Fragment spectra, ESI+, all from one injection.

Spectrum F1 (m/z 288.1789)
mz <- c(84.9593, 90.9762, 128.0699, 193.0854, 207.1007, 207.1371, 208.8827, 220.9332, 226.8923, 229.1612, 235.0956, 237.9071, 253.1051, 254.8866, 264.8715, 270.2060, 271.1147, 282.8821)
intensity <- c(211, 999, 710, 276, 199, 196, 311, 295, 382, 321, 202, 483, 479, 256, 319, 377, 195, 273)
Best ion formula, uncertain: C14H26NO5+. The call may need more than this one scan. tR 3.9 min.

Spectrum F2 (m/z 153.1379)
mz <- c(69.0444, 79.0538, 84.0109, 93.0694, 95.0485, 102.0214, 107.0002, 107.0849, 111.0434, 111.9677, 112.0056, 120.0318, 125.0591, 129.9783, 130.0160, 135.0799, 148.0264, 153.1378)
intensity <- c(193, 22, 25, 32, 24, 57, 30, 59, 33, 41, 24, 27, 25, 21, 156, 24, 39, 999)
The ion is C9H17N2+. tR 3.6 min.

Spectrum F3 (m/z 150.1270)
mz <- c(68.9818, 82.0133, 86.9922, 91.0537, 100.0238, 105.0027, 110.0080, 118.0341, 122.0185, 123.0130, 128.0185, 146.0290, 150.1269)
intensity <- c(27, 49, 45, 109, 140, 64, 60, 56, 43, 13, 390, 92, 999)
The ion is C10H16N+. tR 3.8 min.

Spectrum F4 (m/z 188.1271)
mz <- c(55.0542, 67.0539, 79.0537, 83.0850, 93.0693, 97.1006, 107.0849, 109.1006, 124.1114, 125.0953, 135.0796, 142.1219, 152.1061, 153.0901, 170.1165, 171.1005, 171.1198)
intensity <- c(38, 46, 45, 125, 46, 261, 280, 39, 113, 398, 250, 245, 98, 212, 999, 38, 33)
Tentatively 9-amino-9-oxononanoic acid, NC(=O)CCCCCCCC(=O)O (C9H17NO3, [M+H]+). Likely class: Fatty Acyls. Confidence 0.53. tR 3.8 min.
Peak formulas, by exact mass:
- 170.1165: C9H16NO2+ (loss of H2O)
- 153.0901: C9H13O2+ (loss of H2O + NH3)
- 152.1061: C9H14NO+ (loss of 2 H2O)
- 142.1219: C8H16NO+ (loss of CH2O2)
- 135.0796: C9H11O+ (loss of 2 H2O + NH3)
- 125.0953: C8H13O+ (loss of CH5NO2)
- 124.1114: C8H14N+ (loss of CH2O2 + H2O)
- 107.0849: C8H11+ (loss of CH7NO3)
- 97.1006: C7H13+ (loss of C2H5NO3)
- 93.0693: C7H9+ (loss of C2H9NO3)
- 83.0850: C6H11+
- 79.0537: C6H7+
- 67.0539: C5H7+
Structure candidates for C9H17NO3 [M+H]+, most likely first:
- 9-amino-9-oxononanoic acid, NC(=O)CCCCCCCC(=O)O: 53%
- 8-amino-7-oxononanoic acid, CC(N)C(=O)CCCCCC(=O)O: 7%
- 8-amino-2-methyl-8-oxooctanoic acid, CC(CCCCCC(N)=O)C(=O)O: 5%
- other: 35%

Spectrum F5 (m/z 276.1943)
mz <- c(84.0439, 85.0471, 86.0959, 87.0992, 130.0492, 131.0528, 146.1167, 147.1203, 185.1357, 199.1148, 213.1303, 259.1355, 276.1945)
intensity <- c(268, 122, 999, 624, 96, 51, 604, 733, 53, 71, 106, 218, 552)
Best ion formula, uncertain: C17H26NO2+. This ion alone may not settle the call. Confidence 0.75. tR 3.7 min.
Peak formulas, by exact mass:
- 276.1945: C17H26NO2+ precursor
- 146.1167: C7H16NO2+
- 86.0959: C5H12N+
- 84.0439: C4H6NO+

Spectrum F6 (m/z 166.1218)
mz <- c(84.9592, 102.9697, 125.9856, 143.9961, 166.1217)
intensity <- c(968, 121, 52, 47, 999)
The ion is C10H16NO+. This scan alone may not settle the call. Much of the strong signal is not assigned to this ion. tR 3.7 min.

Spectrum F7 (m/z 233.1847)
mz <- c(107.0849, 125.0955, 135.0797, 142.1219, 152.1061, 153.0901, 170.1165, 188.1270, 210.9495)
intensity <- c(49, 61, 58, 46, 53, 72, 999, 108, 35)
C11H25N2O3+; most likely C11H21NO3 as [M+NH4]+. No structure assigned. Confidence 0.87. tR 3.8 min.
Peak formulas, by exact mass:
- 188.1270: C9H18NO3+ (loss of C2H7N)
- 170.1165: C9H16NO2+ (loss of C2H9NO)
- 152.1061: C9H14NO+ (loss of C2H11NO2)
- 142.1219: C8H16NO+ (loss of C3H9NO2)
- 125.0955: C8H13O+
- 107.0849: C8H11+
Structure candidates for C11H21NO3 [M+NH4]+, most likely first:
- ethyl 9-amino-9-oxononanoate, CCOC(=O)CCCCCCCC(N)=O: 41%
- CN(C)C(=O)CCCCCCCC(=O)O (in silico): 3%
- other: 56%

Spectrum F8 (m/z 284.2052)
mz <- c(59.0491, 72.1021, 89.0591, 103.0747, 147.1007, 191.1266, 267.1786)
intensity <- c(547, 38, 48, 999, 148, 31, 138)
Likely 2,5,8,11,14,17-Hexaoxaoctadecane, COCCOCCOCCOCCOCCOC (C12H26O6, [M+NH4]+). Likely class: Organooxygen compounds. Confidence 0.86. tR 3.7 min.
Peak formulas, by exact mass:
- 267.1786: C12H27O6+ (loss of NH3)
- 147.1007: C7H15O3+ (*CCOCCOCCOC)
- 103.0747: C5H11O2+ (*CCOCCOC)
- 89.0591: C4H9O2+ (*COCCOC)
- 59.0491: C3H7O+
Structure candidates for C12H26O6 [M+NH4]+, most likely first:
- 2,5,8,11,14,17-Hexaoxaoctadecane, COCCOCCOCCOCCOCCOC: 86%
- other: 14%

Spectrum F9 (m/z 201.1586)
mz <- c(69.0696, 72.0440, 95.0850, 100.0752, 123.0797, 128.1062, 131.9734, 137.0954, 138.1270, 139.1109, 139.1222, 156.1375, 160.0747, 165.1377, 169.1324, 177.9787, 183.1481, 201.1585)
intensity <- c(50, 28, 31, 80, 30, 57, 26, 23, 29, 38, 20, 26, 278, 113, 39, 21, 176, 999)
Best ion formula, uncertain: C10H21N2O2+. Confidence 0.65. tR 3.8 min.
Peak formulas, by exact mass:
- 201.1585: C10H21N2O2+ precursor
- 183.1481: C10H19N2O+ (loss of H2O)
- 169.1324: C9H17N2O+ (loss of CH4O)
- 165.1377: C10H17N2+ (loss of 2 H2O)
- 156.1375: C9H18NO+ (loss of CH3NO)
- 139.1222: C8H15N2+ (loss of C2H6O2)
- 139.1109: C9H15O+ (loss of CH6N2O)
- 138.1270: C9H16N+ (loss of CH5NO2)
- 137.0954: C9H13O+ (loss of CH8N2O)
- 128.1062: C7H14NO+ (loss of C3H7NO)
- 123.0797: C8H11O+ (loss of C2H10N2O)
- 100.0752: C5H10NO+
- 95.0850: C7H11+
- 72.0440: C3H6NO+
- 69.0696: C5H9+

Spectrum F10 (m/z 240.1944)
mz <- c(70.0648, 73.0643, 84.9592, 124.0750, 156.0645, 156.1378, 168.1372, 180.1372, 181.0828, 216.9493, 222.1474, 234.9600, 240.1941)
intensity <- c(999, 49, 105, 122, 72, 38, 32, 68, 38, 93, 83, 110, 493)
Best ion formula, uncertain: C14H26NO2+. Confidence 0.53. tR 3.8 min.
Peak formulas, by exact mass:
- 240.1941: C14H26NO2+ precursor
- 180.1372: C11H18NO+ (loss of C3H8O)
- 124.0750: C7H10NO+
- 73.0643: C4H9O+
- 70.0648: C4H8N+

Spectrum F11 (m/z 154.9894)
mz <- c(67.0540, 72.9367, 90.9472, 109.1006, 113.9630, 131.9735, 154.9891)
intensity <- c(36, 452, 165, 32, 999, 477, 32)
Likely inorganic or metal-containing ion. Confidence 0.80. tR 3.9 min.

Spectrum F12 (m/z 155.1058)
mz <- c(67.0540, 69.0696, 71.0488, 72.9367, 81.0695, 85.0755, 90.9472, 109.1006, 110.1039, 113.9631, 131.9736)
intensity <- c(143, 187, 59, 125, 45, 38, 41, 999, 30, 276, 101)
C9H15O2+; most likely C9H14O2 as [M+H]+. No structure assigned. Confidence 0.86. tR 3.6 min.
Peak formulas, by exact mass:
- 109.1006: C8H13+ (loss of CH2O2)
- 81.0695: C6H9+ (loss of C3H6O2)
- 71.0488: C4H7O+ (loss of C5H8O)
- 69.0696: C5H9+ (loss of C4H6O2)
- 67.0540: C5H7+ (loss of C4H8O2)

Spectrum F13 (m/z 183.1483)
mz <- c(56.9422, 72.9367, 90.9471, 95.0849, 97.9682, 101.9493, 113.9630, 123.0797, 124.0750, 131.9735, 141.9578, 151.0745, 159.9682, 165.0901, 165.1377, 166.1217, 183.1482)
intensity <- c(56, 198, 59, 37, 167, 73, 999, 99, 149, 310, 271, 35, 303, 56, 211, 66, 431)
Likely inorganic or metal-containing ion. Confidence 0.80. tR 3.9 min.

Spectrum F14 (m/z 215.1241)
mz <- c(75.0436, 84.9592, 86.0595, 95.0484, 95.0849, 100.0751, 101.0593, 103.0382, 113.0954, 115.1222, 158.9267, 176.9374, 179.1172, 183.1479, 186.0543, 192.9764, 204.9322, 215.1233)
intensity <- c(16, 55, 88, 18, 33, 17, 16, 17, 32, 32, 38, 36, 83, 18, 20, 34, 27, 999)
The ion is C9H20NaO4+. This ion alone may not settle the call. tR 3.7 min.

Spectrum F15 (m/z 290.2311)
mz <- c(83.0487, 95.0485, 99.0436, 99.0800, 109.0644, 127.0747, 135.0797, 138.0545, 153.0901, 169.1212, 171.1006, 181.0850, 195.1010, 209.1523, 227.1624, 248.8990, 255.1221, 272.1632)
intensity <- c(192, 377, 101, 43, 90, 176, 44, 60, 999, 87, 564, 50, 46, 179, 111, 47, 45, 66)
Best ion formula, uncertain: C15H32NO4+. Confidence 0.65. tR 3.9 min.
Peak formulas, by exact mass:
- 227.1624: C13H23O3+ (loss of C2H9NO)
- 209.1523: C13H21O2+ (loss of C2H11NO2)
- 153.0901: C9H13O2+
- 135.0797: C9H11O+
- 127.0747: C7H11O2+
- 109.0644: C7H9O+
- 99.0800: C6H11O+
- 99.0436: C5H7O2+
- 95.0485: C6H7O+
- 83.0487: C5H7O+

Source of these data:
Source given for the study: environmental samples
Material: algae extract
Method: laboratory 30
Extract: PPL solid-phase extraction
Study: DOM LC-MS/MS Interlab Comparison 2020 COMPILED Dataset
